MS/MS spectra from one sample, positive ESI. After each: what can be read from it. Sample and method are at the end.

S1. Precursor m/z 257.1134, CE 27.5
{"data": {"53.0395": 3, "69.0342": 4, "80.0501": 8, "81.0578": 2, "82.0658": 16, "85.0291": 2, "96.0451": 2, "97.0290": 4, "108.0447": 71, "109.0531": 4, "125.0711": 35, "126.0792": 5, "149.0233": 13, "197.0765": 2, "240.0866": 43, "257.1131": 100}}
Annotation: [M+H]+ of C11H16N2O5; best candidate, uncertain: 1-(beta-Ribofuranosyl)-1,4-dihydronicotinamide, NC(=O)C1=CN(C2OC(CO)C(O)C2O)C=CC1. Confidence 0.51.
Possible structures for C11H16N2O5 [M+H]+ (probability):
1-(beta-Ribofuranosyl)-1,4-dihydronicotinamide, NC(=O)C1=CN(C2OC(CO)C(O)C2O)C=CC1 0.51
other 0.49
Annotated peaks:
69.0342 C4H5O+
80.0501 C5H6N+
82.0658 C5H8N+
97.0290 C5H5O2+
108.0447 C6H6NO+
125.0711 C6H9N2O+
149.0233 C8H5O3+
240.0866 C11H14NO5+ (loss of NH3)
257.1131 C11H17N2O5+ precursor

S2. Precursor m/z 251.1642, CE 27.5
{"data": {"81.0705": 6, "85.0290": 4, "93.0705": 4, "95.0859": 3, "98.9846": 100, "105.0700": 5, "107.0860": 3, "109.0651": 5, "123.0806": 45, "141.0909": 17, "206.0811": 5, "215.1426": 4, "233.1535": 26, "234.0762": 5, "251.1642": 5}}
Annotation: The ion is C15H23O3+. Much of the strong signal is not assigned to this ion.

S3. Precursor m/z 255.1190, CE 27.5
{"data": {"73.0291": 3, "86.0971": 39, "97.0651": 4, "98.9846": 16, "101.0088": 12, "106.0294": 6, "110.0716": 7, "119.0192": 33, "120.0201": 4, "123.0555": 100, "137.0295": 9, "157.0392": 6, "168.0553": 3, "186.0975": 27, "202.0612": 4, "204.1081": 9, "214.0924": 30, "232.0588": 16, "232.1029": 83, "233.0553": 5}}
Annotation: Fragments with one fitting formula: 110.0716 C5H8N3+.

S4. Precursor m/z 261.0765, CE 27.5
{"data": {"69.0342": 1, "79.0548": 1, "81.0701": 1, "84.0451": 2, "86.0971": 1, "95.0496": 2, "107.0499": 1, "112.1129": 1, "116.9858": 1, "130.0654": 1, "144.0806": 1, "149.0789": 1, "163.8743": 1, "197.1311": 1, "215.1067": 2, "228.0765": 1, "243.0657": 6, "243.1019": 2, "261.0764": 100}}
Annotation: Mass differences fit H2O to 243.0657. Fragments with one fitting formula: 130.0654 C9H8N+, 95.0496 C6H7O+, 86.0971 C5H12N+, 81.0701 C6H9+, 79.0548 C6H7+. Possible markers: 130.0654 (indole methylene), 86.0971 (leucine or isoleucine immonium).

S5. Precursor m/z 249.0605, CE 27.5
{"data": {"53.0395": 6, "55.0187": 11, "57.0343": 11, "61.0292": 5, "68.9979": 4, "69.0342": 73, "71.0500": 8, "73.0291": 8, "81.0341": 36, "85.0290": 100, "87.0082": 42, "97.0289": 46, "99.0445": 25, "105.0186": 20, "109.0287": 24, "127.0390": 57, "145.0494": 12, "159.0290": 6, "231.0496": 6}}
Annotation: [M+H-H2O]+ of C9H14O9; a weak lead is O=C(O)CC(=O)OCC1OC(O)C(O)C(O)C1O or something close to it. Confidence 0.53.
Possible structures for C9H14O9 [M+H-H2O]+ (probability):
O=C(O)CC(=O)OCC1OC(O)C(O)C(O)C1O 0.53
O=CC(O)C(O)C(O)C(O)COC(=O)CC(=O)O 0.04
other 0.43
Annotated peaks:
53.0395 C4H5+
55.0187 C3H3O+
57.0343 C3H5O+
61.0292 C2H5O2+
69.0342 C4H5O+
71.0500 C4H7O+
73.0291 C3H5O2+
81.0341 C5H5O+
85.0290 C4H5O2+
87.0082 C3H3O3+
97.0289 C5H5O2+
99.0445 C5H7O2+
105.0186 C3H5O4+
109.0287 C6H5O2+
127.0390 C6H7O3+
145.0494 C6H9O4+
159.0290 C6H7O5+ (loss of C3H6O3)
231.0496 C9H11O7+ (loss of H2O)

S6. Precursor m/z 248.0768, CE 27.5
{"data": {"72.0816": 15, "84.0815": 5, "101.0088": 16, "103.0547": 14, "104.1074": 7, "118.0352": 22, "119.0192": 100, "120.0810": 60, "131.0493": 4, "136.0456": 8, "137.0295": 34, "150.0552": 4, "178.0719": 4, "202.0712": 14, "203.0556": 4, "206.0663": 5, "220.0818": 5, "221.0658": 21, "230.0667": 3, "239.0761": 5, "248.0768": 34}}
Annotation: Mass differences fit HCN to 221.0658, CH2O2 to 202.0712. Fragments with one fitting formula: 84.0815 C5H10N+.

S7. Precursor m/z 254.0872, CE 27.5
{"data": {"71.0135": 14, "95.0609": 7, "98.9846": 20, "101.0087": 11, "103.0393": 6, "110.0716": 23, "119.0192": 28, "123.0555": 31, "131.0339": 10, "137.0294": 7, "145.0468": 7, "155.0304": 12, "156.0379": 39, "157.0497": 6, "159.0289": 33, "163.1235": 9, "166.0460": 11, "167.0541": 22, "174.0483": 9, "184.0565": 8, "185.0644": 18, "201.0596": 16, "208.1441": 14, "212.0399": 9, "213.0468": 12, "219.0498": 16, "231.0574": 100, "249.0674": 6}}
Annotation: Best ion formula, uncertain: C8H16NO8+. The call may need more than this one scan. Much of the strong signal is not assigned to this ion.

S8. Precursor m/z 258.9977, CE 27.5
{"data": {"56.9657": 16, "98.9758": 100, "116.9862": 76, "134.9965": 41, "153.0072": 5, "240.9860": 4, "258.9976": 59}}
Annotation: Likely inorganic or metal-containing ion. Confidence 0.80.

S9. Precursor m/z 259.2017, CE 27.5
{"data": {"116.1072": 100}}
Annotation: Likely formula C13H26N2O3 ([M+H]+, ion C13H27N2O3+). Likely class: Carboxylic acids and derivatives. Confidence 0.89.
Possible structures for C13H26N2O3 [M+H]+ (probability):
CCN(CCOC)CC(=O)NC(C(C)=O)C(C)C 0.10
other 0.90
Annotated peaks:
116.1072 C6H14NO+

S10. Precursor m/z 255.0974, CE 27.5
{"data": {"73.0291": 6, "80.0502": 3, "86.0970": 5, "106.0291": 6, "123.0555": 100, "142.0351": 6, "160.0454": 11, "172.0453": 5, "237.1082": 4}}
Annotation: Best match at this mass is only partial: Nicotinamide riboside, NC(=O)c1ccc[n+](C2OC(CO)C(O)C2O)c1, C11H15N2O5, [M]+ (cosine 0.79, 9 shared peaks). Candidate ion formulas, none certain: C11H15N2O5+ 0.22. Mass differences fit C5H8O4 to 123.0555. Fragments with one fitting formula: 123.0555 C6H7N2O+, 86.0970 C5H12N+.

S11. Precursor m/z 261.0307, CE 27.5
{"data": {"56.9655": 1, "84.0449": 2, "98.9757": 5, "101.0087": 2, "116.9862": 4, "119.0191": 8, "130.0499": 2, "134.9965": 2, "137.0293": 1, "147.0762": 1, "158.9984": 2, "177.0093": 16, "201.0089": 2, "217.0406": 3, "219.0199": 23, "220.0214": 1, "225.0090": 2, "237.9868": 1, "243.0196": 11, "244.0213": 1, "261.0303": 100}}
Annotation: Candidate ion formulas, none certain: C5H14N2O6PS+ 0.13; C10H10N2NaO3S+ 0.10; C12H6FN2O4+ 0.10. Mass differences fit H2O to 243.0196, C2H2O to 219.0199, CO2 to 217.0406. Fragments with one fitting formula: 130.0499 C5H8NO3+, 84.0449 C4H6NO+.

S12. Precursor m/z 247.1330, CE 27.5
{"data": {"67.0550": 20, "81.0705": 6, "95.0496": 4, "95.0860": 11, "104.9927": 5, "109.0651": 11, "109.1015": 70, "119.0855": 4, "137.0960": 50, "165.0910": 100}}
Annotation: Likely formula C15H18O3 ([M+H]+, ion C15H19O3+). Confidence 0.77.
Annotated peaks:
67.0550 C5H7+
81.0705 C6H9+
95.0496 C6H7O+
95.0860 C7H11+
109.0651 C7H9O+
109.1015 C8H13+
137.0960 C9H13O+
165.0910 C10H13O2+ (loss of C5H6O)

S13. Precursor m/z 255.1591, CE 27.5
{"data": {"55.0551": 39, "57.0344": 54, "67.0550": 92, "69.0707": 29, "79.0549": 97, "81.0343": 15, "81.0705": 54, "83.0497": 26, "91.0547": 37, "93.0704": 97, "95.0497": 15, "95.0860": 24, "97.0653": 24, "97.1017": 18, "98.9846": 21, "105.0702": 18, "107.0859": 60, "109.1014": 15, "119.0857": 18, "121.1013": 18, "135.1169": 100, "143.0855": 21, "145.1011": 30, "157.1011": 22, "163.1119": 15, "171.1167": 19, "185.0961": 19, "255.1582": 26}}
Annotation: Likely formula C14H22O4 ([M+H]+, ion C14H23O4+). Confidence 0.70.
Annotated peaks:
55.0551 C4H7+
57.0344 C3H5O+
67.0550 C5H7+
69.0707 C5H9+
79.0549 C6H7+
81.0343 C5H5O+
81.0705 C6H9+
83.0497 C5H7O+
91.0547 C7H7+
93.0704 C7H9+
95.0497 C6H7O+
95.0860 C7H11+
97.0653 C6H9O+
97.1017 C7H13+
105.0702 C8H9+
107.0859 C8H11+
109.1014 C8H13+
119.0857 C9H11+
121.1013 C9H13+
135.1169 C10H15+
143.0855 C11H11+
145.1011 C11H13+
157.1011 C12H13+ (loss of C2H10O4)
163.1119 C11H15O+ (loss of C3H8O3)
171.1167 C13H15+ (loss of CH8O4)
185.0961 C13H13O+ (loss of CH10O3)
255.1582 C14H23O4+ precursor

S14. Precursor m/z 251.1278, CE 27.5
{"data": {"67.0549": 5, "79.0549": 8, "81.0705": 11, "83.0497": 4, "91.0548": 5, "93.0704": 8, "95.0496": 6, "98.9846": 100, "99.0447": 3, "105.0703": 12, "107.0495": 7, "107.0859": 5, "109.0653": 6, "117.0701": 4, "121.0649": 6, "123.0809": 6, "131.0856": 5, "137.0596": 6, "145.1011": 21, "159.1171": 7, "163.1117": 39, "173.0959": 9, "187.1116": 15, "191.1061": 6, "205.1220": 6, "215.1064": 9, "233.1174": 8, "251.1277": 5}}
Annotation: The ion is C14H19O4+. Much of the strong signal is not assigned to this ion.

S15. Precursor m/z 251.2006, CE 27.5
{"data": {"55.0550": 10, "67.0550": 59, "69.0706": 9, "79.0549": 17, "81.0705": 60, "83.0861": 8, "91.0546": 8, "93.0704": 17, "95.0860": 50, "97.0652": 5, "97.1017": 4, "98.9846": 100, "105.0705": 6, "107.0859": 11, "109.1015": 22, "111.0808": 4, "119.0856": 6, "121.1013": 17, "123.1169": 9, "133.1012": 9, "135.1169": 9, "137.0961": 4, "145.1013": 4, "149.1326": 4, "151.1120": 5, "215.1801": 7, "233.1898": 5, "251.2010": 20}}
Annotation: The ion is C16H27O2+. Confidence 1.00.
Annotated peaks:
55.0550 C4H7+
67.0550 C5H7+
69.0706 C5H9+
79.0549 C6H7+
81.0705 C6H9+
83.0861 C6H11+
91.0546 C7H7+
93.0704 C7H9+
95.0860 C7H11+
97.0652 C6H9O+
105.0705 C8H9+
107.0859 C8H11+
109.1015 C8H13+
119.0856 C9H11+
121.1013 C9H13+
123.1169 C9H15+
133.1012 C10H13+
135.1169 C10H15+
151.1120 C10H15O+
215.1801 C16H23+ (loss of 2 H2O)
233.1898 C16H25O+ (loss of H2O)
251.2010 C16H27O2+ precursor

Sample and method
Organism listed for the study: Leonurus japonicus
Acquired on: Q Exactive
Dataset: Reference metabolome of Leonurus japonicus, several tissues, redundant spectra removed
